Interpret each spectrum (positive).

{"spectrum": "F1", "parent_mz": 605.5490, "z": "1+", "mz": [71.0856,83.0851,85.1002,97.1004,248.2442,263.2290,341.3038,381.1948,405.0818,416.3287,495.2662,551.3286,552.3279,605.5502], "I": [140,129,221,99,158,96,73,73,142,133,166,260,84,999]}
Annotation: By mass alone: 97.1004 C7H13+, 85.1002 C6H13+, 83.0851 C6H11+, 71.0856 C5H11+. Observed at 22.6 min.

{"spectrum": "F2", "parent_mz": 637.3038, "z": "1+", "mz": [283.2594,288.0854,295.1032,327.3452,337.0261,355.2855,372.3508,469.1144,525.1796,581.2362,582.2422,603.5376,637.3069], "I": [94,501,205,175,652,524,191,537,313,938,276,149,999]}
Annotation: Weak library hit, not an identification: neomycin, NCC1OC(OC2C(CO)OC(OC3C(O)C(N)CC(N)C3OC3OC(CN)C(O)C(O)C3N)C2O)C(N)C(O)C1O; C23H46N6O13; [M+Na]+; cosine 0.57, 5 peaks. Observed at 23.8 min.

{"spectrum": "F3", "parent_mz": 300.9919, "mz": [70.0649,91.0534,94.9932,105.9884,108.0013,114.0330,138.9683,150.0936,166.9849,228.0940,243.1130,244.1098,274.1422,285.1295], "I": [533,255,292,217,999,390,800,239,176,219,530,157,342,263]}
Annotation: By mass alone: 91.0534 C7H7+, 70.0649 C4H8N+. Commonly read as 91.0534 (benzyl or tropylium), 70.0649 (proline immonium), though other structures fit. Observed at 23.8 min.

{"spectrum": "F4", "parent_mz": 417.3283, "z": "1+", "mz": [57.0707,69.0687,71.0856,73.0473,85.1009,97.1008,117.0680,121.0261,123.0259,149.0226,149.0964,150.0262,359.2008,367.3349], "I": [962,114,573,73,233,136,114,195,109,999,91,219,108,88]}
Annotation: By mass alone: 149.0964 C10H13O+, 97.1008 C7H13+, 85.1009 C6H13+, 71.0856 C5H11+, 57.0707 C4H9+. Observed at 23.6 min.

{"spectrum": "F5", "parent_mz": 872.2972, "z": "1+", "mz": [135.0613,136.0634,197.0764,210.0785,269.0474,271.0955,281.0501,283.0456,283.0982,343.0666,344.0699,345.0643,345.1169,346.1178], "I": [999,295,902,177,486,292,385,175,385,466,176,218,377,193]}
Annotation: Not annotated. Observed at 23.2 min.

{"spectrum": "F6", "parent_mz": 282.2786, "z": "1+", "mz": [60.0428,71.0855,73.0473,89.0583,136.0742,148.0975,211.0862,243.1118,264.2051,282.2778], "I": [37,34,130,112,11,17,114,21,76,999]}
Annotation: Tentative composition C18H36NO+. May be an in-source fragment. Observed at 22.5 min.

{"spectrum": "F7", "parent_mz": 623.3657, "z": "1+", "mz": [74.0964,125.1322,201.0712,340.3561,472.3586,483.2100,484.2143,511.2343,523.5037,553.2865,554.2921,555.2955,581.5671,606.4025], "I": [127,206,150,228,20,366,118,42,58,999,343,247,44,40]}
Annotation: By mass alone: 125.1322 C9H17+, 74.0964 C4H12N+. Observed at 21.9 min.

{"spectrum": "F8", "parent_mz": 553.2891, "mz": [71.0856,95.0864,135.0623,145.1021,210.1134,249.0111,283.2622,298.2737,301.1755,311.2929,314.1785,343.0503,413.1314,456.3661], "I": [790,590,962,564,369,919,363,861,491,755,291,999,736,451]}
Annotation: By mass alone: 95.0864 C7H11+, 71.0856 C5H11+. Observed at 21.9 min.

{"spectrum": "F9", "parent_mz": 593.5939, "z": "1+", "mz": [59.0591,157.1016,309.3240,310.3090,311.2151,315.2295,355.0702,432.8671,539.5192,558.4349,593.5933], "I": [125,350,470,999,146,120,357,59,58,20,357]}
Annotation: [M+H]+ of C38H76N2O2; a weak lead is CCCCCCCCCCCCCCCCCC(=O)NCCNC(=O)CCCCCCCCCCCCCCCCC or something close to it. A better scan would help confirm this. Estimated probability 0.52. Observed at 23.4 min.
Ranked candidates for C38H76N2O2 [M+H]+: CCCCCCCCCCCCCCCCCC(=O)NCCNC(=O)CCCCCCCCCCCCCCCCC (52%); not listed (48%)
Assigned peaks: 157.1016 C12H13+; 310.3090 C20H40NO+; 593.5933 C38H77N2O2+ (precursor)

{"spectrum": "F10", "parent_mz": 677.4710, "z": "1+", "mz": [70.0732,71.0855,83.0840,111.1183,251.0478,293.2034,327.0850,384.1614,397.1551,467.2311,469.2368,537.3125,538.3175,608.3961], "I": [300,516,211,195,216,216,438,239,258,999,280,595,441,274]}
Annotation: By mass alone: 71.0855 C5H11+. Observed at 23.3 min.

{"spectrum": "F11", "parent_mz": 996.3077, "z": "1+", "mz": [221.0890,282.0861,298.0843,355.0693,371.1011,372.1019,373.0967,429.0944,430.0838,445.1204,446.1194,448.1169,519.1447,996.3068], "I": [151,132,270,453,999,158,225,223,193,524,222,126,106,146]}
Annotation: Likely siloxane background ion. A better scan would help confirm this. Estimated probability 0.93. Observed at 23.0 min.

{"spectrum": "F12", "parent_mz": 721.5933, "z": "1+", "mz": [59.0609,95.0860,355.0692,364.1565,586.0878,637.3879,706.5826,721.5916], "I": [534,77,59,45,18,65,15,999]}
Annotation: Candidate ion formulas, none certain: C39H81N2O9+, score 0.13. By mass alone: 95.0860 C7H11+, 59.0609 C2H7N2+. Observed at 22.7 min.

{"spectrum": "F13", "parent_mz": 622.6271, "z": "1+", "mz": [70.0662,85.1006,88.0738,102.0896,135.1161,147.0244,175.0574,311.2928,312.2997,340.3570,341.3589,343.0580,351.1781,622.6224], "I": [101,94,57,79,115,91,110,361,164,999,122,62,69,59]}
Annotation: By mass alone: 135.1161 C10H15+, 85.1006 C6H13+. Observed at 21.6 min.

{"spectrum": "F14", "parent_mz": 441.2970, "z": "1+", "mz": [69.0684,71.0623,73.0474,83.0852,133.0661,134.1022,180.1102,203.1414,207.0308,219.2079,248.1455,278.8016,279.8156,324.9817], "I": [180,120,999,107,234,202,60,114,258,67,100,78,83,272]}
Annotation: Composition C26H42NaO4+; not identified further. This ion alone may not settle the call. Some main peaks are unassigned, so the spectrum may be mixed. Observed at 23.1 min.

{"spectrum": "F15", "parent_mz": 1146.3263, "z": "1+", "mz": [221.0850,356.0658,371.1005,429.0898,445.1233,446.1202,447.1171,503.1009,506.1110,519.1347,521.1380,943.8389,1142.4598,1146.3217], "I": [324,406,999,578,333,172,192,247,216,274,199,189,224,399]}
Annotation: Likely siloxane background ion. A better scan would help confirm this. Estimated probability 0.93. Observed at 21.9 min.

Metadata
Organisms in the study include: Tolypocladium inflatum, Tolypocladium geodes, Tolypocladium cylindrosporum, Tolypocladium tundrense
Acquired on: 6545 Q-TOF LC/MS
Study design: Prefractions and HPLC fractions from four Tolypocladium fungal species were analysed by LC-MS and molecular networking to find peptaibols and related peptides such as tolypocladamide. The runs include methanol blanks and successive fractionation steps of T. inflatum.
Preparation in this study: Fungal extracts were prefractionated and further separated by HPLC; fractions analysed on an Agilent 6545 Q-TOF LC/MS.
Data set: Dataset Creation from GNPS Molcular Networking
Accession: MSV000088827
